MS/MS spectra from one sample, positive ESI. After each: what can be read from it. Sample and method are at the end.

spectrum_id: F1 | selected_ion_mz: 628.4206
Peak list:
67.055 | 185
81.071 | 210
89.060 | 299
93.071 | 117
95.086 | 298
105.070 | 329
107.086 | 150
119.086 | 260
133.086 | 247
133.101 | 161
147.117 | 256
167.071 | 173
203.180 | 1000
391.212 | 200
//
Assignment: Tentative composition C37H58NO7+. Collision energy 27.5.
Peak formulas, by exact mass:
- 67.055 = C5H7+
- 81.071 = C6H9+
- 93.071 = C7H9+
- 95.086 = C7H11+
- 105.070 = C8H9+
- 107.086 = C8H11+
- 119.086 = C9H11+
- 133.101 = C10H13+
- 147.117 = C11H15+
- 167.071 = C9H11O3+
- 203.180 = C15H23+
- 391.212 = C22H31O6+

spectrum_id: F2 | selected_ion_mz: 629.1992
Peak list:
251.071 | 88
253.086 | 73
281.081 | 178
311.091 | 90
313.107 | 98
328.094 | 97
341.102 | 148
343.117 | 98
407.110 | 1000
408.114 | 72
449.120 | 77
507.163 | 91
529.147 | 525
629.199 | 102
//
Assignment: Tentative composition C33H34NaO11+. Collision energy 27.5.
Peak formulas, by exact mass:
- 251.071 = C16H11O3+
- 253.086 = C16H13O3+
- 281.081 = C17H13O4+
- 313.107 = C18H17O5+
- 341.102 = C19H17O6+
- 343.117 = C19H19O6+
- 407.110 = C21H20NaO7+
- 449.120 = C23H22NaO8+
- 507.163 = C26H28NaO9+
- 529.147 = C28H26NaO9+
- 629.199 = C33H34NaO11+ (precursor)

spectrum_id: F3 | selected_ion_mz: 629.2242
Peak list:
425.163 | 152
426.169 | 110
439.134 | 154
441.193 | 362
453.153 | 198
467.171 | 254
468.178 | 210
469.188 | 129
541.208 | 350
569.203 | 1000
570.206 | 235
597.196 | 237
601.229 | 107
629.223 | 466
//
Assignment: Tentative composition C33H33N4O9+. Collision energy 27.5.
Peak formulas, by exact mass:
- 425.163 = C27H23NO4+•
- 439.134 = C31H19O3+
- 453.153 = C23H23N3O7+•
- 468.178 = C24H26N3O7+
- 541.208 = C30H29N4O6+ (C3H4O3 lost)
- 569.203 = C31H29N4O7+ (C2H4O2 lost)
- 601.229 = C32H33N4O8+ (CO lost)
- 629.223 = C33H33N4O9+ (precursor)

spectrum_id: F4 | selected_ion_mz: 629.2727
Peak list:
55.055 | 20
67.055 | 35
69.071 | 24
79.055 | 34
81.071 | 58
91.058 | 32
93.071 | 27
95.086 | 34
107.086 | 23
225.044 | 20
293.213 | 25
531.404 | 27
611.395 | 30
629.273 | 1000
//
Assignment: Small ions: 95.086 C7H11+. Formula: undetermined. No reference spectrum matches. Collision energy 27.5.

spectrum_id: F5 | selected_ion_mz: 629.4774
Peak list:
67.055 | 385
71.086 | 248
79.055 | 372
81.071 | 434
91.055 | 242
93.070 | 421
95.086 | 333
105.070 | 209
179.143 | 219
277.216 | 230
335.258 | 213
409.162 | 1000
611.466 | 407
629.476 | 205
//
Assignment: Ion formula C39H65O6+; adduct and structure open. Collision energy 27.5.
Peak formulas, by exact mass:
- 67.055 = C5H7+
- 71.086 = C5H11+
- 79.055 = C6H7+
- 81.071 = C6H9+
- 91.055 = C7H7+
- 93.070 = C7H9+
- 95.086 = C7H11+
- 105.070 = C8H9+
- 179.143 = C12H19O+
- 277.216 = C18H29O2+
- 335.258 = C21H35O3+
- 629.476 = C39H65O6+ (precursor)

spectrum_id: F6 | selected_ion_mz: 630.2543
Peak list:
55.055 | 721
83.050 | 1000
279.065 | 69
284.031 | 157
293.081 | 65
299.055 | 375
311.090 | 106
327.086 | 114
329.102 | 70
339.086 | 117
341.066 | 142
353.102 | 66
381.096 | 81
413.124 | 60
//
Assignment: Tentative composition C32H40NO12+. Collision energy 27.5.
Peak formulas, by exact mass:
- 55.055 = C4H7+
- 83.050 = C5H7O+
- 279.065 = C17H11O4+
- 284.031 = C15H8O6+•
- 293.081 = C18H13O4+
- 299.055 = C16H11O6+
- 327.086 = C18H15O6+
- 329.102 = C18H17O6+
- 339.086 = C19H15O6+
- 341.066 = C18H13O7+
- 353.102 = C20H17O6+
- 413.124 = C22H21O8+

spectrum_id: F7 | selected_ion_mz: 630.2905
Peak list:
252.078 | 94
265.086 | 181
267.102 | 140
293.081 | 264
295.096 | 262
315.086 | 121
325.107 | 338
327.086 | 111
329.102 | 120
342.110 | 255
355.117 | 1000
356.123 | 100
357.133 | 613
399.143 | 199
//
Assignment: Candidate ion formulas, none certain: C33H44NO11+ (93% of fragment height). Under C33H44NO11+: fragments: 399.143 C22H23O7+, 357.133 C20H21O6+, 355.117 C20H19O6+, 329.102 C18H17O6+, 327.086 C18H15O6+, 325.107 C19H17O5+, 315.086 C17H15O6+, 295.096 C18H15O4+, 293.081 C18H13O4+, 267.102 C17H15O3+, 265.086 C17H13O3+. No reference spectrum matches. Collision energy 27.5.

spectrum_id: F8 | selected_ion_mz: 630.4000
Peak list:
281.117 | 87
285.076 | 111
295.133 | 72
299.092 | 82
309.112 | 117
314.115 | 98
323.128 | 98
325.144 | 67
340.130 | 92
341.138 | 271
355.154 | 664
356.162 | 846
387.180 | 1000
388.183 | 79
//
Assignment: Candidate ion formulas, none certain: C36H56NO8+ (93% of fragment height). Under C36H56NO8+: main product ions: 387.180 C22H27O6+, 355.154 C21H23O5+, 341.138 C20H21O5+, 325.144 C20H21O4+, 323.128 C20H19O4+, 309.112 C19H17O4+, 299.092 C17H15O5+, 295.133 C19H19O3+, 285.076 C16H13O5+, 281.117 C18H17O3+. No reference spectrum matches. Collision energy 27.5.

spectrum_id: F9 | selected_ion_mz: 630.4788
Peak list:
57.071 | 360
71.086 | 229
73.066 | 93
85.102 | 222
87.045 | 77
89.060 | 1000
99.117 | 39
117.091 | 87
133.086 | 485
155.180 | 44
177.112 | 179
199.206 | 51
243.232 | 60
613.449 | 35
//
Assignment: [M+NH4]+ of C31H64O11; a weak lead is CCCCCCCCCCCOCCOCCOCCOCCOCCOCCOCCOCCOCCOCCO or something close to it. Likely class: Organooxygen compounds. Collision energy 27.5.
Candidates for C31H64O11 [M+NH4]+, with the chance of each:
- 0.60 CCCCCCCCCCCOCCOCCOCCOCCOCCOCCOCCOCCOCCOCCO
- 0.40 none of these
Peak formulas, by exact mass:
- 57.071 = C4H9+
- 71.086 = C5H11+
- 73.066 = C4H9O+
- 85.102 = C6H13+
- 87.045 = C4H7O2+
- 89.060 = C4H9O2+
- 117.091 = C6H13O2+
- 133.086 = C6H13O3+
- 155.180 = C11H23+
- 177.112 = C8H17O4+
- 199.206 = C13H27O+
- 243.232 = C15H31O2+

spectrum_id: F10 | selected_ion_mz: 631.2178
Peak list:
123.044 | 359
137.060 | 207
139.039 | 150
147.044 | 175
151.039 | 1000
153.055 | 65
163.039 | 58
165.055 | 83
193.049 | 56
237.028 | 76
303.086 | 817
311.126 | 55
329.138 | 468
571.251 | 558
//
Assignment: Tentative composition C35H35O11+. Collision energy 27.5.
Peak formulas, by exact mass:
- 123.044 = C7H7O2+
- 137.060 = C8H9O2+
- 139.039 = C7H7O3+
- 147.044 = C9H7O2+
- 151.039 = C8H7O3+
- 153.055 = C8H9O3+
- 163.039 = C9H7O3+
- 165.055 = C9H9O3+
- 193.049 = C10H9O4+
- 303.086 = C16H15O6+
- 329.138 = C19H21O5+

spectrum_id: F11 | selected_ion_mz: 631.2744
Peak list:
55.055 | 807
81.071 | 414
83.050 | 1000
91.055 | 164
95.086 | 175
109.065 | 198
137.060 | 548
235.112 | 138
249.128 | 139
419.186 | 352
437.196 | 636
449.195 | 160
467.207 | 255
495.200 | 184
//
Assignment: Tentative composition C33H43O12+. Collision energy 27.5.
Peak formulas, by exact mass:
- 55.055 = C4H7+
- 81.071 = C6H9+
- 83.050 = C5H7O+
- 91.055 = C7H7+
- 95.086 = C7H11+
- 109.065 = C7H9O+
- 137.060 = C8H9O2+
- 235.112 = C17H15O+
- 249.128 = C18H17O+
- 419.186 = C26H27O5+
- 437.196 = C26H29O6+
- 467.207 = C27H31O7+

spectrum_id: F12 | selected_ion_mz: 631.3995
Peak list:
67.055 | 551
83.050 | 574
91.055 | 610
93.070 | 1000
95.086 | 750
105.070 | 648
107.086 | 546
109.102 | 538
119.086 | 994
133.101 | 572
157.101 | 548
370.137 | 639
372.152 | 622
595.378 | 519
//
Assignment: Tentative composition C40H55O6+. Collision energy 27.5.
Peak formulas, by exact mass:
- 67.055 = C5H7+
- 83.050 = C5H7O+
- 91.055 = C7H7+
- 93.070 = C7H9+
- 95.086 = C7H11+
- 105.070 = C8H9+
- 107.086 = C8H11+
- 109.102 = C8H13+
- 119.086 = C9H11+
- 133.101 = C10H13+
- 157.101 = C12H13+
- 595.378 = C40H51O4+ (2 H2O lost)

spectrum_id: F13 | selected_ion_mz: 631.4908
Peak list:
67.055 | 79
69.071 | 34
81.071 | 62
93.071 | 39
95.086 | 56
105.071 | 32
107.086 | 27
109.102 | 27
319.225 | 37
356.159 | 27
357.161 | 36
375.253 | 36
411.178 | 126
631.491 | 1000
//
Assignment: Small ions: 109.102 C8H13+, 107.086 C8H11+, 105.071 C8H9+, 95.086 C7H11+. Formula: undetermined. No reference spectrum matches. Collision energy 27.5.

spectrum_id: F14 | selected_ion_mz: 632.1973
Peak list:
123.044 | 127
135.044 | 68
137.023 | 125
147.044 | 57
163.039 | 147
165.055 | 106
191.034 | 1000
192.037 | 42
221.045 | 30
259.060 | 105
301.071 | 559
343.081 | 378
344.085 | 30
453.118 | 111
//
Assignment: [M+NH4]+ of C30H30O14; a weak lead is O=C1CC(c2ccc(OC3OC(CO)C(O)C(O)C3O)c(O)c2)c2c(O)cc3c(c2O1)CC(O)C(c1ccc(O)c(O)c1)O3 or something close to it. Collision energy 27.5.
Candidates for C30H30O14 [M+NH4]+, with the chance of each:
- 0.07 O=C1CC(c2ccc(OC3OC(CO)C(O)C(O)C3O)c(O)c2)c2c(O)cc3c(c2O1)CC(O)C(c1ccc(O)c(O)c1)O3
- 0.06 Cinchonain Id 7-glucoside, O=C1CC(c2ccc(O)c(O)c2)c2c(OC3OC(CO)C(O)C(O)C3O)cc3c(c2O1)CC(O)C(c1ccc(O)c(O)c1)O3
- 0.87 none of these
Peak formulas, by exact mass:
- 123.044 = C7H7O2+
- 135.044 = C8H7O2+
- 137.023 = C7H5O3+
- 147.044 = C9H7O2+
- 163.039 = C9H7O3+
- 165.055 = C9H9O3+
- 191.034 = C10H7O4+
- 259.060 = C14H11O5+
- 301.071 = C16H13O6+
- 343.081 = C18H15O7+
- 453.118 = C24H21O9+

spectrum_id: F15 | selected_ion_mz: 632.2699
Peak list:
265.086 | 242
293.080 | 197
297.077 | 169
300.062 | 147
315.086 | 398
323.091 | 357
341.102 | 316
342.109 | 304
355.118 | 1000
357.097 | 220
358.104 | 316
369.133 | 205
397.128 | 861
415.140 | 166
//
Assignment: Tentative composition C32H42NO12+. Collision energy 27.5.
Peak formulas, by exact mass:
- 265.086 = C17H13O3+
- 297.077 = C17H13O5+
- 300.062 = C16H12O6+•
- 315.086 = C17H15O6+
- 341.102 = C19H17O6+
- 355.118 = C20H19O6+
- 357.097 = C19H17O7+
- 369.133 = C21H21O6+
- 397.128 = C22H21O7+
- 415.140 = C22H23O8+

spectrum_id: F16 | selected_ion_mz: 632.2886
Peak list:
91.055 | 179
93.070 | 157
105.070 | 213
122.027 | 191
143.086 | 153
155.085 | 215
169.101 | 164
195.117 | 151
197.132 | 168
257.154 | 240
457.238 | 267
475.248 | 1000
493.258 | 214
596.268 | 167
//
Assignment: Precursor loses 2 H2O to 596.268. Small ions: 169.101 C13H13+, 155.085 C12H11+, 143.086 C11H11+, 105.070 C8H9+, 93.070 C7H9+, 91.055 C7H7+. Often a marker: 91.055 (benzyl or tropylium); isomers are possible. Formula: undetermined. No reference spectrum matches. Collision energy 27.5.

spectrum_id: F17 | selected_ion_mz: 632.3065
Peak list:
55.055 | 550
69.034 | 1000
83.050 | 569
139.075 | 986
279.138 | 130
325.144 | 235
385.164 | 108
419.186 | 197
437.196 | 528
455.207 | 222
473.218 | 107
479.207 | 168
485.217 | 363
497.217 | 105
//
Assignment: Tentative composition C33H46NO11+. Collision energy 27.5.
Peak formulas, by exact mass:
- 55.055 = C4H7+
- 69.034 = C4H5O+
- 83.050 = C5H7O+
- 139.075 = C8H11O2+
- 279.138 = C19H19O2+
- 325.144 = C20H21O4+
- 385.164 = C22H25O6+
- 437.196 = C26H29O6+
- 455.207 = C26H31O7+
- 473.218 = C26H33O8+
- 485.217 = C27H33O8+
- 497.217 = C28H33O8+

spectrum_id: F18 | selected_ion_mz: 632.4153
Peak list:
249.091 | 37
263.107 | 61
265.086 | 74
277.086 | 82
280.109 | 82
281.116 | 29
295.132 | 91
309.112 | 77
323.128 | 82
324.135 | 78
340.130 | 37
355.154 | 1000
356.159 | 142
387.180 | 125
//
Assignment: C36H58NO8+; most likely C36H54O8 as [M+NH4]+. No structure assigned. Some main peaks are unassigned, so the spectrum may be mixed. Collision energy 27.5.

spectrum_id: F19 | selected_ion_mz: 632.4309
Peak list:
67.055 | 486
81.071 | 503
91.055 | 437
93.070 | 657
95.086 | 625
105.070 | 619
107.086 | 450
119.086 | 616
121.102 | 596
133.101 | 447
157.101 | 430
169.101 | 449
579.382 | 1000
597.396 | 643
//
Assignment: Tentative composition C40H58NO5+. Collision energy 27.5.
Peak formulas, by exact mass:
- 67.055 = C5H7+
- 81.071 = C6H9+
- 91.055 = C7H7+
- 93.070 = C7H9+
- 95.086 = C7H11+
- 105.070 = C8H9+
- 107.086 = C8H11+
- 119.086 = C9H11+
- 121.102 = C9H13+
- 133.101 = C10H13+
- 157.101 = C12H13+
- 169.101 = C13H13+
- 597.396 = C40H53O4+ (H2O + NH3 lost)

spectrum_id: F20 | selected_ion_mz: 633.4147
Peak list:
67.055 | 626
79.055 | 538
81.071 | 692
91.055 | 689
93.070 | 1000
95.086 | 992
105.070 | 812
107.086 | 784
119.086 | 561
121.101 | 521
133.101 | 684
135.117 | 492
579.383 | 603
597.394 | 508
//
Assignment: Precursor loses 2 H2O to 597.394, 3 H2O to 579.383. Candidate ion formulas, none certain: C40H57O6+ (85% of fragment height). If right, neutral C40H56O6, [M+H]+. Under C40H57O6+: fragments: 597.394 C40H53O4+, 579.383 C40H51O3+, 135.117 C10H15+, 133.101 C10H13+, 121.101 C9H13+, 119.086 C9H11+, 107.086 C8H11+, 105.070 C8H9+, 95.086 C7H11+, 93.070 C7H9+, 91.055 C7H7+, 81.071 C6H9+, 79.055 C6H7+, 67.055 C5H7+. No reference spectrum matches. Collision energy 27.5.

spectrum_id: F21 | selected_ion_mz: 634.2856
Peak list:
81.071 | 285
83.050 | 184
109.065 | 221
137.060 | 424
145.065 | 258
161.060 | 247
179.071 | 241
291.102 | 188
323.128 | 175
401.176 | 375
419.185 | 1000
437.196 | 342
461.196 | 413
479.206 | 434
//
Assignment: Tentative composition C32H44NO12+. Collision energy 27.5.
Candidates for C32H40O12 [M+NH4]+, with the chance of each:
- 0.44 CC(=O)OC1CC(O)C23COC(OC(C)=O)C1(C)C2CC(O)C1(C)C3C(=O)C(OC(C)=O)C2(C)C(c3ccoc3)CC3OC321
- 0.56 none of these
Peak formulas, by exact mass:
- 81.071 = C6H9+
- 83.050 = C5H7O+
- 109.065 = C7H9O+
- 137.060 = C8H9O2+
- 145.065 = C10H9O+
- 161.060 = C10H9O2+
- 179.071 = C10H11O3+
- 291.102 = C19H15O3+
- 323.128 = C20H19O4+
- 437.196 = C26H29O6+

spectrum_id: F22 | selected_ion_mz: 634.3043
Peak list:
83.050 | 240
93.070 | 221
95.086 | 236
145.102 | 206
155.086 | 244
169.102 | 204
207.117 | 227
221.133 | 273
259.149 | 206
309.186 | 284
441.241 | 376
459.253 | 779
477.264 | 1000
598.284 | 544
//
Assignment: Tentative composition C33H48NO9S+. Collision energy 27.5.
Peak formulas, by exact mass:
- 83.050 = C5H7O+
- 93.070 = C7H9+
- 95.086 = C7H11+
- 145.102 = C11H13+
- 155.086 = C12H11+
- 169.102 = C13H13+
- 207.117 = C16H15+
- 221.133 = C17H17+
- 259.149 = C20H19+
- 309.186 = C21H25O2+
- 459.253 = C30H35O4+
- 477.264 = C30H37O5+
- 598.284 = C33H44NO7S+ (2 H2O lost)

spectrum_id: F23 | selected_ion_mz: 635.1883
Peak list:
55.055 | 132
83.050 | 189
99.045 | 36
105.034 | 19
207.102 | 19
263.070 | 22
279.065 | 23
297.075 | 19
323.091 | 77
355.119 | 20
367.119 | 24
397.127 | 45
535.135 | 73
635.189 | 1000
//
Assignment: Small ions: 99.045 C5H7O2+. Formula: undetermined. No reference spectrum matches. Collision energy 27.5.

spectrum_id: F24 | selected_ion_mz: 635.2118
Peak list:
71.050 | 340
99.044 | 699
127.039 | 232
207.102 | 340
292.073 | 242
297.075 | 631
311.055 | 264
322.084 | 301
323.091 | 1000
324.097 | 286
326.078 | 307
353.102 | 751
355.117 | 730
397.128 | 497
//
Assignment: Tentative composition C34H35O12+. Collision energy 27.5.
Peak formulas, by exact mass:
- 71.050 = C4H7O+
- 99.044 = C5H7O2+
- 127.039 = C6H7O3+
- 207.102 = C12H15O3+
- 292.073 = C18H12O4+•
- 297.075 = C17H13O5+
- 311.055 = C17H11O6+
- 322.084 = C19H14O5+•
- 326.078 = C18H14O6+•
- 353.102 = C20H17O6+
- 355.117 = C20H19O6+
- 397.128 = C22H21O7+

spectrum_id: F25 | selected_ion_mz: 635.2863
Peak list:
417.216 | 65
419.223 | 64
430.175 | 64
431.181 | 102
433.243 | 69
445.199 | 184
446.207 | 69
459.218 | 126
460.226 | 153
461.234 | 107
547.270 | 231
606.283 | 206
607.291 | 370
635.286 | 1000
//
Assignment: C37H39N4O6+; most likely C37H38N4O6 as [M+H]+. No structure assigned. Collision energy 27.5.
Peak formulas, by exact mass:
- 417.216 = C23H31NO6+•
- 431.181 = C34H23+
- 445.199 = C26H27N3O4+•
- 446.207 = C26H28N3O4+
- 547.270 = C34H35N4O3+ (C3H4O3 lost)
- 606.283 = C36H38N4O5+•
- 607.291 = C36H39N4O5+ (CO lost)
- 635.286 = C37H39N4O6+ (precursor)

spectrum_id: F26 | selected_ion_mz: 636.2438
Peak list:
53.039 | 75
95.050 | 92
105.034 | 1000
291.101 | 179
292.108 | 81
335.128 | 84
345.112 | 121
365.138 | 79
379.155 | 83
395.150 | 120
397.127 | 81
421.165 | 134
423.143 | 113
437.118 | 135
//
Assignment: Small ions: 95.050 C6H7O+. Formula: undetermined. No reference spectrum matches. Collision energy 27.5.

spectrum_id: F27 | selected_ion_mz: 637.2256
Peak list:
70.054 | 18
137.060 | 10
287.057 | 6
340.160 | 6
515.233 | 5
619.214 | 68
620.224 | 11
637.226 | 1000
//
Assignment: Tentative composition C32H38NaO12+. Collision energy 27.5.
Peak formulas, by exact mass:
- 137.060 = C8H9O2+
- 619.214 = C32H36NaO11+ (H2O lost)
- 620.224 = C32H37NaO11+•
- 637.226 = C32H38NaO12+ (precursor)

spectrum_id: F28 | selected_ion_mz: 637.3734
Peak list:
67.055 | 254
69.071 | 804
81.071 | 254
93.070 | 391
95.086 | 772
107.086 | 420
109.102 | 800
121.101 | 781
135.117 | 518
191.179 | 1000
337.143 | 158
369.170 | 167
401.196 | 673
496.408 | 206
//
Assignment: C38H53O8+; most likely C38H52O8 as [M+H]+. No structure assigned. Collision energy 27.5.
Peak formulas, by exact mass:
- 67.055 = C5H7+
- 69.071 = C5H9+
- 81.071 = C6H9+
- 93.070 = C7H9+
- 95.086 = C7H11+
- 107.086 = C8H11+
- 109.102 = C8H13+
- 121.101 = C9H13+
- 135.117 = C10H15+
- 191.179 = C14H23+
- 337.143 = C21H21O4+
- 369.170 = C22H25O5+
- 401.196 = C23H29O6+

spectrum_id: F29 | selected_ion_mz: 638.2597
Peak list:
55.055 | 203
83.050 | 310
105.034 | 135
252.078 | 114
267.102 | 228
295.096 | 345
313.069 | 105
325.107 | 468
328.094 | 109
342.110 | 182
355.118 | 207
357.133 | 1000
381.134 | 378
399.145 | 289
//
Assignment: Tentative composition C34H40NO11+. Collision energy 27.5.
Peak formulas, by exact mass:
- 55.055 = C4H7+
- 83.050 = C5H7O+
- 105.034 = C7H5O+
- 252.078 = C16H12O3+•
- 267.102 = C17H15O3+
- 325.107 = C19H17O5+
- 328.094 = C18H16O6+•
- 342.110 = C19H18O6+•
- 355.118 = C20H19O6+
- 357.133 = C20H21O6+
- 381.134 = C22H21O6+
- 399.145 = C22H23O7+

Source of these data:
Study organism: Schisandra chinensis
Mass spectrometer: Q Exactive
Title: Reference metabolome of Schisandra chinensis, several tissues, redundant spectra removed
